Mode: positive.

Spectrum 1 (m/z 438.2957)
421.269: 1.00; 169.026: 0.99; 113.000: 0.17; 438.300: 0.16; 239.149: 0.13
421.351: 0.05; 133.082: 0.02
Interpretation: Best ion formula, uncertain: C21H45NO6P+. This spectrum alone may not be enough to confirm it. Confidence 0.77. Retention time: 3.4 min.
Peak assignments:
113.000 CH6O4P+
169.026 C4H10O5P+
438.300 C21H45NO6P+ precursor

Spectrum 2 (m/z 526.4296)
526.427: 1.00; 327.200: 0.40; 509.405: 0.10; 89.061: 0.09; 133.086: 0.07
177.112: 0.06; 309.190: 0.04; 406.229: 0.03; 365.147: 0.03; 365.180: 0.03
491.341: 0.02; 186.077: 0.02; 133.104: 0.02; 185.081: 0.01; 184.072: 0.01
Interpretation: Losses from the precursor: NH3 to 509.405. Small ions: 89.061 C4H9O2+. Commonly read as 89.061 (polyethylene glycol unit), though other structures fit. Retention time: 3.2 min.

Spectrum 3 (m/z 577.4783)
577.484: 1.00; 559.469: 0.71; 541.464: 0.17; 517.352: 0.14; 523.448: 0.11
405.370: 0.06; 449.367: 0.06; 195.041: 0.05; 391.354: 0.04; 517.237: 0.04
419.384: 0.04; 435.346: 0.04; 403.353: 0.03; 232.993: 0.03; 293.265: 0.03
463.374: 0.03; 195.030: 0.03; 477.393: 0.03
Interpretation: Best ion formula, uncertain: C36H65O5+. A better scan would help confirm this. Confidence 0.75. Retention time: 3.2 min.
Peak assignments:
435.346 C27H47O4+ (loss of C9H18O)
541.464 C36H61O3+ (loss of 2 H2O)
559.469 C36H63O4+ (loss of H2O)
577.484 C36H65O5+ precursor

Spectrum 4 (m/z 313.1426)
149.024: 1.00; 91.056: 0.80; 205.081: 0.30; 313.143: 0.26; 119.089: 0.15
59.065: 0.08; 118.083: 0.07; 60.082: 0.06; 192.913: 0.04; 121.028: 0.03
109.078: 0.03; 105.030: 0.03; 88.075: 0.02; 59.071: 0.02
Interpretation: The ion is C19H21O4+. A better scan would help confirm this. Retention time: 3.5 min.

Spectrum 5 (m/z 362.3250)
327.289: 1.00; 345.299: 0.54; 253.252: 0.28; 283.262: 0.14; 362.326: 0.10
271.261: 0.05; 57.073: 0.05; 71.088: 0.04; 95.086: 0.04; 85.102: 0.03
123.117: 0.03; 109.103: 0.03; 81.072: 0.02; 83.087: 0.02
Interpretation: Probably MG 17:0, C20H40O4, as [M+NH4]+. Confidence 0.83. Retention time: 3.3 min.
Peak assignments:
253.252 C17H33O+ (loss of C3H11NO3)
283.262 C18H35O2+ (loss of C2H9NO2)
327.289 C20H39O3+ (loss of H2O + NH3)
345.299 C20H41O4+ (loss of NH3)
362.326 C20H44NO4+ precursor

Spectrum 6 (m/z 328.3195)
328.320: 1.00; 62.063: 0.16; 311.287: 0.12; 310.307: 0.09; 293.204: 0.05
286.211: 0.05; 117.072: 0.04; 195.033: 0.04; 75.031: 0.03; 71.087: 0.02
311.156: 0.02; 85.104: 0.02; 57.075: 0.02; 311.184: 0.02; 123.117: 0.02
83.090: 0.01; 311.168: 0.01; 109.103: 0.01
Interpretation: The ion is C20H42NO2+. Retention time: 3.4 min.

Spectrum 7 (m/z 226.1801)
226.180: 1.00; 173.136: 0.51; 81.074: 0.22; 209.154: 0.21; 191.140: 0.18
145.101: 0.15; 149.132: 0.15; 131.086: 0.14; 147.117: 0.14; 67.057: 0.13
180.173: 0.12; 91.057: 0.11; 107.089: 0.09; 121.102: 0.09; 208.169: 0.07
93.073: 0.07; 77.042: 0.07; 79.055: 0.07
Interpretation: The ion is C13H24NO2+. A better scan would help confirm this. Retention time: 3.1 min.

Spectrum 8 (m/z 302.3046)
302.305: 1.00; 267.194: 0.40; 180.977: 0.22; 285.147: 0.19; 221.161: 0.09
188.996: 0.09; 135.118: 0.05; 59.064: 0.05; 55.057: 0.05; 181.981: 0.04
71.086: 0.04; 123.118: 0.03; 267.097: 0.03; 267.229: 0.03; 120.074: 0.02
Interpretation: The ion is C18H40NO2+. A better scan would help confirm this. Retention time: 3.3 min.

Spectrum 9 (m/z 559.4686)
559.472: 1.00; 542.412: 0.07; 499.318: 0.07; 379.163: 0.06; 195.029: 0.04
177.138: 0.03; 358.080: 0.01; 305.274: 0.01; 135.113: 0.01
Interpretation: Best ion formula, uncertain: C36H63O4+. A better scan would help confirm this. Retention time: 3.1 min.

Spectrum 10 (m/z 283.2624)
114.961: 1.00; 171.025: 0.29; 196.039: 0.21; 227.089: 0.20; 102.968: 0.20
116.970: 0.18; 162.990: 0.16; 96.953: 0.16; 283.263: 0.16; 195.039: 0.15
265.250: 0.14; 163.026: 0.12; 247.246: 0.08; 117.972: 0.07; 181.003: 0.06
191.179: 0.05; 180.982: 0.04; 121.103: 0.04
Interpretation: Best ion formula, uncertain: C18H35O2+. A better scan would help confirm this. Some main peaks are unassigned, so the spectrum may be mixed. Retention time: 3.2 min.

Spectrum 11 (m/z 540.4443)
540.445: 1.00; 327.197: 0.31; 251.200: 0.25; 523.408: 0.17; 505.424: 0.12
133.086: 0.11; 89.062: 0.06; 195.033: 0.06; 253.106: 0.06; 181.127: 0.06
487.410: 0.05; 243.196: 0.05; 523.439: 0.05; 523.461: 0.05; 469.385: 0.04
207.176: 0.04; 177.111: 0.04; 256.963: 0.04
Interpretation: Best ion formula, uncertain: C28H62NO8+. Retention time: 3.5 min.

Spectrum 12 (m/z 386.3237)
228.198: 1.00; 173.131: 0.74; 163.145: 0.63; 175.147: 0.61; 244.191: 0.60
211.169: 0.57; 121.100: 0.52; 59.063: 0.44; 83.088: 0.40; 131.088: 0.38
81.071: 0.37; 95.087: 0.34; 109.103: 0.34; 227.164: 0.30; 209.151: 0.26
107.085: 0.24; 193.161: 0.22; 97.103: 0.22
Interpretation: Small ions: 81.071 C6H9+. Retention time: 3.4 min.

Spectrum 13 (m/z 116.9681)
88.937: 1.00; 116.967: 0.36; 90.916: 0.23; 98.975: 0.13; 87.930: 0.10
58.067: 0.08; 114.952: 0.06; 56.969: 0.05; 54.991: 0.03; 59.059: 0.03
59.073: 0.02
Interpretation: Likely inorganic or metal-containing ion. Confidence 0.80. Retention time: 3.2 min.

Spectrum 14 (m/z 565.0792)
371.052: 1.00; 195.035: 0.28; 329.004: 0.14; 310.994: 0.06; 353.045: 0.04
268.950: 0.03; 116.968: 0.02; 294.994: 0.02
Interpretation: Candidate ion formulas, none certain: C16H27N2O16P2+ (score 0.24, explains 95%); C27H22N2O8PS+ (score 0.11, explains 100%). Retention time: 3.4 min.

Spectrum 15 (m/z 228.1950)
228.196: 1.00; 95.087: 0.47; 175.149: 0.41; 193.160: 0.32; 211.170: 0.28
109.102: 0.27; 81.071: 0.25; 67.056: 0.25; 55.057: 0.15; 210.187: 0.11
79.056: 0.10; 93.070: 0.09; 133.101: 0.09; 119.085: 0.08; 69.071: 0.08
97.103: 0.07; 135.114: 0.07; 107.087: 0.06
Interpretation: The ion is C13H26NO2+. Retention time: 3.4 min.

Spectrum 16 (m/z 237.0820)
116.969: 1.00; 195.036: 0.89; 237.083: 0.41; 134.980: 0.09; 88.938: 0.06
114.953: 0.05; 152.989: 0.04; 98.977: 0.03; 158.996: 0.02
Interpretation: Reads as calcium adduct ion (CaC8H21O3S+). Confidence 0.93. Retention time: 3.4 min.

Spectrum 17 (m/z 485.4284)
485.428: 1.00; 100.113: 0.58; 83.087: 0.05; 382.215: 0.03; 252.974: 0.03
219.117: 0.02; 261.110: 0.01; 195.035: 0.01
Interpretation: Small ions: 100.113 C6H14N+. Candidate ion formulas, none certain: C28H57N2O4+ (score 0.42, explains 48%). Retention time: 3.1 min.

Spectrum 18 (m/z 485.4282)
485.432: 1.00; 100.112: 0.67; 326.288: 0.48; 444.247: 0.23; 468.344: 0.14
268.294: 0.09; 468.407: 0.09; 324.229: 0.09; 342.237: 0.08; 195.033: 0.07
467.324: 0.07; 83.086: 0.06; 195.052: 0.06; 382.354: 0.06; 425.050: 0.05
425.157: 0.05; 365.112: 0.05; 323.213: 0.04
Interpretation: Losses from the precursor: NH3 to 468.407. Small ions: 100.112 C6H14N+, 83.086 C6H11+. Retention time: 3.4 min.

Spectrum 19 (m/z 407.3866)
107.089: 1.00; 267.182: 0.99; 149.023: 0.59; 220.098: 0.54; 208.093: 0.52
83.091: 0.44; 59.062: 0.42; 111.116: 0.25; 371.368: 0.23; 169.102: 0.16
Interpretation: Best ion formula, uncertain: C27H51O2+. A better scan would help confirm this. Retention time: 3.1 min.

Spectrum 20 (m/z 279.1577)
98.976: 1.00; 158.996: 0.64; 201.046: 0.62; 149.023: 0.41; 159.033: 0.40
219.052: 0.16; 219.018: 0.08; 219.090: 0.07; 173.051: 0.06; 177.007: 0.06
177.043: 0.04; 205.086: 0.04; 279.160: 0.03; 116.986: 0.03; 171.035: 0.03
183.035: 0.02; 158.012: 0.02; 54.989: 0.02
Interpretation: Reads as calcium adduct ion (CaC10H27N2O4+). Confidence 0.73. Retention time: 3.6 min.

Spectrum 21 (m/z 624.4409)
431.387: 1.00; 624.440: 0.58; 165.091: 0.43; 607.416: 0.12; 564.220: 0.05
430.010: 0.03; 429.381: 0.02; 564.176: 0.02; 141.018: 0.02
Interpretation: Candidate ion formulas, none certain: C33H63NNaO8+ (score 0.89, explains 71%). If right, neutral C33H63NO8, [M+Na]+. Assuming C33H63NNaO8+: fragment formulas: 607.416 C33H60NaO8+, 165.091 C10H13O2+. Retention time: 3.3 min.

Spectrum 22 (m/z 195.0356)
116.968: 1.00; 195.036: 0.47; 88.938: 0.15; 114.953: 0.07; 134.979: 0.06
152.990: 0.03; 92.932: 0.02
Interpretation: Likely inorganic or metal-containing ion. Confidence 0.80. Retention time: 3.2 min.

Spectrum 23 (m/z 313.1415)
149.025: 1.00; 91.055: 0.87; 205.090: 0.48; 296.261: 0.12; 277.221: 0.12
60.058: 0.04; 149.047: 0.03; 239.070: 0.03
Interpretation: The ion is C19H21O4+. A better scan would help confirm this. Retention time: 3.1 min.

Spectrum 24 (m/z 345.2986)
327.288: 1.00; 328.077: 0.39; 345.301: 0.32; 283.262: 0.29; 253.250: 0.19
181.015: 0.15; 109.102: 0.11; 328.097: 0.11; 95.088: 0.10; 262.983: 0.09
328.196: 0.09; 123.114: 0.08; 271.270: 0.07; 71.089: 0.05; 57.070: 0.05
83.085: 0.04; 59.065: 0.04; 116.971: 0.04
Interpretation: C20H41O4+; most likely C20H40O4 as [M+H]+. No structure assigned. A better scan would help confirm this. Confidence 0.85. Retention time: 3.2 min.
Peak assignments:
57.070 C4H9+
83.085 C6H11+
109.102 C8H13+
283.262 C18H35O2+ (loss of C2H6O2)
327.288 C20H39O3+ (loss of H2O)
345.301 C20H41O4+ precursor

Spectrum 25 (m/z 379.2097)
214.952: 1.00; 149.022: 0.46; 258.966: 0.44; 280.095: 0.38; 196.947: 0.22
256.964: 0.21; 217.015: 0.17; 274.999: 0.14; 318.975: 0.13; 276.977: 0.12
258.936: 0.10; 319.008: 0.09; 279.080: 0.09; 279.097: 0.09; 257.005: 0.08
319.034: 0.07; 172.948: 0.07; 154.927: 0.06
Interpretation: Best ion formula, uncertain: C21H31O6+. A better scan would help confirm this. Some main peaks are unassigned, so the spectrum may be mixed. Retention time: 3.2 min.

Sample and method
Organism or sample type: Homo sapiens
Material: fasted plasma
Clinical group: healthy control
Method: positive mode QTOF
Title: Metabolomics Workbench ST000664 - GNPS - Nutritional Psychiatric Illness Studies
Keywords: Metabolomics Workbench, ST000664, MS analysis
